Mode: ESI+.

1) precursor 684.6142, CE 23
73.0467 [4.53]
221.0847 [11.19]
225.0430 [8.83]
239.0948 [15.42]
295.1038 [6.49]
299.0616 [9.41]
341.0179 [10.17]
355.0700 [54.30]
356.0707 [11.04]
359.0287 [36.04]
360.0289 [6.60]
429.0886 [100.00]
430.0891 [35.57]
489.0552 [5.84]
Likely siloxane background ion. Confidence 0.95. The spectrum may be mixed. RT = 665 s

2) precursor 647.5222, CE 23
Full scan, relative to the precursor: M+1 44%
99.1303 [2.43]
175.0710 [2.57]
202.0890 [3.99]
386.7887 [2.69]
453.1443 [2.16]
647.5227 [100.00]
The ion is C38H72NaO6+. This ion alone may not settle the call. RT = 665 s

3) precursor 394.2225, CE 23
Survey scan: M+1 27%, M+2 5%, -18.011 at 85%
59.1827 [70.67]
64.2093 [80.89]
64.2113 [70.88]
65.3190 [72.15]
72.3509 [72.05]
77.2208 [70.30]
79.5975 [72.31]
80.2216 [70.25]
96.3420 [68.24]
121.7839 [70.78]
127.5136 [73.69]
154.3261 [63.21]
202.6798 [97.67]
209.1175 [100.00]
Ion formula probably C21H32NO6+. This scan alone may not settle the call. Much of the strong signal is not assigned to this ion. RT = 666 s

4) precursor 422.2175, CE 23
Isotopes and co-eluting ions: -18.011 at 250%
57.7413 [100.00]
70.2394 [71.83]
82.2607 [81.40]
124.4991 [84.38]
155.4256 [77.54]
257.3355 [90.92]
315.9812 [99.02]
Ion formula probably C22H32NO7+. This ion alone may not settle the call. Much of the strong signal is not assigned to this ion. RT = 667 s

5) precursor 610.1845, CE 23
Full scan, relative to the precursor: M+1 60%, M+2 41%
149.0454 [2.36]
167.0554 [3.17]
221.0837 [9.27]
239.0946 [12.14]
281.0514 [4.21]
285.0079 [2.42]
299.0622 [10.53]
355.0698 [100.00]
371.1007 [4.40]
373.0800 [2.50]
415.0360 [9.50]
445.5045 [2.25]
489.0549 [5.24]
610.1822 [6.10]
Likely siloxane background ion. Confidence 0.95. RT = 669 s

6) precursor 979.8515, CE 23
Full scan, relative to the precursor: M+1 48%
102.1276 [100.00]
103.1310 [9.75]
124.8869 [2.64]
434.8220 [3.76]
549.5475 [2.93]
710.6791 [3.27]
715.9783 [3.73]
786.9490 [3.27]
Ion formula probably C63H112NO6+. What was isolated is the M+1 isotope of that ion. Confidence 0.90. RT = 669 s

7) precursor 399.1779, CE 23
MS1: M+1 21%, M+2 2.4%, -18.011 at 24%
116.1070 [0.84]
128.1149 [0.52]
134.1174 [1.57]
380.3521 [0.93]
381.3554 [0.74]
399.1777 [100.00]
Ion formula probably C21H28NaO6+. This ion alone may not settle the call. RT = 669 s

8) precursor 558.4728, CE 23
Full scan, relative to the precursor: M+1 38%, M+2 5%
89.0597 [23.44]
119.8378 [17.77]
133.0860 [27.81]
139.0186 [16.48]
149.0710 [15.17]
163.8108 [14.83]
369.3007 [45.36] [C22H41O4+]
391.8050 [14.73]
397.3313 [100.00] [C24H45O4+]
515.1577 [15.39]
541.3909 [23.90]
C32H64NO6+; most likely C32H60O6 as [M+NH4]+. No structure assigned. This scan alone may not settle the call. Confidence 0.93. RT = 669 s.
Candidates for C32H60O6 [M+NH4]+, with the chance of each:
- 2,2-bis(octanoyloxymethyl)butyl decanoate, CCCCCCCCCC(=O)OCC(CC)(COC(=O)CCCCCCC)COC(=O)CCCCCCC (0.08)
- other (0.92)

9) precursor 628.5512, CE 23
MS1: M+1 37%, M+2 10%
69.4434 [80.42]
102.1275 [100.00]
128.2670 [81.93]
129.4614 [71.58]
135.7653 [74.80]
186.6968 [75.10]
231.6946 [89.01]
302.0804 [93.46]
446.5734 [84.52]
Ion formula probably C37H74NO6+. This scan alone may not settle the call. Much of the strong signal is not assigned to this ion. RT = 671 s

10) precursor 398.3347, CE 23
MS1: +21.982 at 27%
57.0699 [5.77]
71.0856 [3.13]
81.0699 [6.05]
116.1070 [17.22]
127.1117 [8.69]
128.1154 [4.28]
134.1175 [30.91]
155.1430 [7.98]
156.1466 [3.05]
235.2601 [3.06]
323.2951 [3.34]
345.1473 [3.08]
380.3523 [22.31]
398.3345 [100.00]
The ion is C24H45O4+. What was isolated is the M+1 isotope of that ion. RT = 672 s

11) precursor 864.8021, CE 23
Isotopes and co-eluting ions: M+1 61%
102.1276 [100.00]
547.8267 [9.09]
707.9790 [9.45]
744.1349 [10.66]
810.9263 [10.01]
Ion formula probably C54H106NO6+. Confidence 0.77. RT = 672 s

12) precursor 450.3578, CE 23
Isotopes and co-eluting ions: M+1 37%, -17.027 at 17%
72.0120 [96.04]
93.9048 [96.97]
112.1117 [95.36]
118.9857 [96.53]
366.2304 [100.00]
Ion formula probably C27H48NO4+. Much of the strong signal is not assigned to this ion. RT = 673 s

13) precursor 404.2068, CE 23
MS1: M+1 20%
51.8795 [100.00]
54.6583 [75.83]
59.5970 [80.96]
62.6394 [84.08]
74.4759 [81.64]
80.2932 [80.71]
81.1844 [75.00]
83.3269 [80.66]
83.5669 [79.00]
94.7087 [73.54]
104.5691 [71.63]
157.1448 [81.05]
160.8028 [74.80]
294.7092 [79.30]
Ion formula probably C22H30NO6+. This scan alone may not settle the call. Much of the strong signal is not assigned to this ion. RT = 674 s

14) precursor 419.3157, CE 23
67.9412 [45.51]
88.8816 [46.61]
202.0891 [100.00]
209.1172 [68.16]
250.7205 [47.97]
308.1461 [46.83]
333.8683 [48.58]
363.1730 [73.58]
Ion formula probably C26H43O4+. This scan alone may not settle the call. Much of the strong signal is not assigned to this ion. The spectrum may be mixed. RT = 674 s

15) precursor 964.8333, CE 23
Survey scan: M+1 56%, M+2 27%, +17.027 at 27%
102.1276 [100.00]
194.7816 [11.46]
283.0081 [9.85]
294.1357 [9.56]
299.2961 [9.88]
319.8008 [11.40]
335.6774 [10.13]
665.5831 [22.06]
700.6385 [9.74] [C49H82NO+]
782.0140 [10.26]
935.1158 [10.83]
Ion formula probably C62H110NO6+. Confidence 0.79. RT = 674 s

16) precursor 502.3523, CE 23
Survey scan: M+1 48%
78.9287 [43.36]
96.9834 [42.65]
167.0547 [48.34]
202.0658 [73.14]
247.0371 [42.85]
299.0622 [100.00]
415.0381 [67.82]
Likely siloxane background ion. Confidence 0.95. RT = 675 s

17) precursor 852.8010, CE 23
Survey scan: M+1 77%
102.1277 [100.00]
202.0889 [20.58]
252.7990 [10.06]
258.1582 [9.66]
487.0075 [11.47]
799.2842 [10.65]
Ion formula probably C53H106NO6+. Confidence 0.68. RT = 675 s

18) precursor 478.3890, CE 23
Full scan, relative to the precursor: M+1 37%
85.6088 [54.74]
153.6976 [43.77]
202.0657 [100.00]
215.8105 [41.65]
Ion formula probably C29H52NO4+. This scan alone may not settle the call. Much of the strong signal is not assigned to this ion. RT = 676 s

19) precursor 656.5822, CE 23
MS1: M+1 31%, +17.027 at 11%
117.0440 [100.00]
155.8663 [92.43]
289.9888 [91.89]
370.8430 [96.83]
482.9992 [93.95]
Ion formula probably C39H78NO6+. This scan alone may not settle the call. Much of the strong signal is not assigned to this ion. RT = 676 s

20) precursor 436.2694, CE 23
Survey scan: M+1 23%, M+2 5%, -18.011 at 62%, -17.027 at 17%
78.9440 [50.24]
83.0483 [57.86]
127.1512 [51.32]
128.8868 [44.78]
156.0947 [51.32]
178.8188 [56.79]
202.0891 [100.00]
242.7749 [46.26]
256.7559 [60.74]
Ion formula probably C24H38NO6+. This scan alone may not settle the call. Much of the strong signal is not assigned to this ion. RT = 678 s

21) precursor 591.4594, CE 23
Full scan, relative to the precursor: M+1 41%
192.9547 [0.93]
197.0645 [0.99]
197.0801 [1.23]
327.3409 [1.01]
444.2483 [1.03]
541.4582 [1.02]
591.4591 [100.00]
The ion is C34H64NaO6+. This ion alone may not settle the call. RT = 678 s

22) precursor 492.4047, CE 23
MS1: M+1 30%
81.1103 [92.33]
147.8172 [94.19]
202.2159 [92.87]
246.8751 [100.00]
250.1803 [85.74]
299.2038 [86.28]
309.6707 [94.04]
Ion formula probably C30H54NO4+. This scan alone may not settle the call. Much of the strong signal is not assigned to this ion. RT = 679 s

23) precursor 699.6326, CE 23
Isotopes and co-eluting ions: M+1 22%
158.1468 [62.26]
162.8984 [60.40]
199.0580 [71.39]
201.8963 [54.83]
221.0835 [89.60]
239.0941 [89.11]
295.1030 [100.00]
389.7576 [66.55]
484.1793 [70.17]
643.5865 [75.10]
Ion formula probably C42H84NO6+. What was isolated is the M+1 isotope of that ion. RT = 679 s

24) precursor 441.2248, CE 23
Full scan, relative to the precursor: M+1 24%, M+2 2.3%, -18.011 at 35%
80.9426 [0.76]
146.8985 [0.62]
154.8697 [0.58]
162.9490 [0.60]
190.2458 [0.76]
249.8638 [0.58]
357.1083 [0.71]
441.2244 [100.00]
Ion formula probably C24H34NaO6+. This ion alone may not settle the call. RT = 679 s

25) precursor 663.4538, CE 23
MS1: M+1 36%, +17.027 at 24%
73.9902 [2.26]
76.9977 [2.03]
163.0146 [2.33]
213.7572 [2.54]
315.7530 [2.22]
380.3528 [16.17]
381.3557 [8.96]
495.2655 [20.42] [C30H40O4P+]
506.1364 [2.48]
551.2727 [3.32]
551.3284 [77.83] [C34H48O4P+]
607.3911 [100.00] [C38H56O4P+]
663.4539 [36.43] [C42H64O4P+ (precursor)]
Likely Tris(2,4-di-tert-butylphenyl)phosphate, CC(C)(C)c1ccc(OP(=O)(Oc2ccc(C(C)(C)C)cc2C(C)(C)C)Oc2ccc(C(C)(C)C)cc2C(C)(C)C)c(C(C)(C)C)c1 (C42H63O4P, [M+H]+). Class: Organic phosphoric acids and derivatives. Confidence 0.78. RT = 680 s.
Candidates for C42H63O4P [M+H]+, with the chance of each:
- Tris(2,4-di-tert-butylphenyl)phosphate, CC(C)(C)c1ccc(OP(=O)(Oc2ccc(C(C)(C)C)cc2C(C)(C)C)Oc2ccc(C(C)(C)C)cc2C(C)(C)C)c(C(C)(C)C)c1 (0.78)
- other (0.22)

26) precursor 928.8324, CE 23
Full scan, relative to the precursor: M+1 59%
97.0916 [8.54]
102.1277 [100.00]
117.0903 [6.97] [C6H13O2+]
202.0890 [14.54]
209.7826 [7.23]
231.2669 [8.37]
269.7314 [9.95]
726.2206 [9.43]
781.1761 [8.27]
784.8435 [9.20]
Ion formula probably C59H110NO6+. Confidence 0.79. RT = 681 s

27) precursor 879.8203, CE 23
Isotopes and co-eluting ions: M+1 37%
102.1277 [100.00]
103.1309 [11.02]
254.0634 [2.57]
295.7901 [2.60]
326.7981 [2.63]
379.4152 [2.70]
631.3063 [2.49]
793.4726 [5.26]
The ion is C55H108NO6+. What was isolated is the M+1 isotope of that ion. Confidence 0.94. RT = 682 s

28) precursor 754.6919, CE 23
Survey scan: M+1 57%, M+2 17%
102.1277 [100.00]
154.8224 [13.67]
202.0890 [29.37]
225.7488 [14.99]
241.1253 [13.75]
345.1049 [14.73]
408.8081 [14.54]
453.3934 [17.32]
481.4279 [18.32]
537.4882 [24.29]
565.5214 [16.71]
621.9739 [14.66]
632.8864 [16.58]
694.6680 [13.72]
The ion is C46H92NO6+. RT = 682 s

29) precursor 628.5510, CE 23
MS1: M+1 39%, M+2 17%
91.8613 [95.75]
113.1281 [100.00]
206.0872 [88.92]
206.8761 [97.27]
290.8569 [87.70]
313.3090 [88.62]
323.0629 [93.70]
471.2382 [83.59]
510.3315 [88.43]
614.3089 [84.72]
Ion formula probably C37H74NO6+. This scan alone may not settle the call. Much of the strong signal is not assigned to this ion. RT = 682 s

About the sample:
Source: Homo sapiens
Instrument: Thermo Orbitrap Exploris 240
Study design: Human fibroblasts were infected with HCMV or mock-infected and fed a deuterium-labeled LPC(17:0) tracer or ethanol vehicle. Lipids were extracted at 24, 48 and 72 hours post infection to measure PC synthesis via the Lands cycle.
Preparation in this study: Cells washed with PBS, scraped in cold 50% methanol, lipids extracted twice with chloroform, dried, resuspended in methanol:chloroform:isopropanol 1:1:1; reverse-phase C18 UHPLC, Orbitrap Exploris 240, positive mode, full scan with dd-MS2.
Run details: material: cultured fibroblast cells; strain: HFF-hTERT fibroblasts; treatment: mock infection; time: 24 hours post infection
Dataset: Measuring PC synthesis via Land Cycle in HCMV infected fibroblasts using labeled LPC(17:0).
